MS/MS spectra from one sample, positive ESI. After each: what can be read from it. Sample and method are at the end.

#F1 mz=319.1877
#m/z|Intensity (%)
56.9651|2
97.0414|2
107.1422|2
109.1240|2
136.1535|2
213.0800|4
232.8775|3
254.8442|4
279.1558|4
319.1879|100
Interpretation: Ion formula probably C17H28NaO4+. This ion alone may not settle the call. Eluted at 4.9 min.

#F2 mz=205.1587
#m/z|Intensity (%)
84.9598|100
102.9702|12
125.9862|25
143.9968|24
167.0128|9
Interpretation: The ion is C14H21O+. A better scan would help confirm this. Some main peaks are unassigned, so the spectrum may be mixed. Eluted at 4.9 min.

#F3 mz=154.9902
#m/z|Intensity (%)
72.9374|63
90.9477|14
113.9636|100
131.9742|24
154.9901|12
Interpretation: Reads as inorganic or metal-containing ion. Eluted at 4.9 min.

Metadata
Species: Mus musculus
Acquired on: Q Exactive
Strain: C57BL/6N
Extract: methanol-water (4:1)
Treatment: sleep deprivation
Method: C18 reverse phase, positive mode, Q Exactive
Material: serum
Data set: ONR Primary - plasma
Keywords: sleep, GNPS, plasma, metabolomics
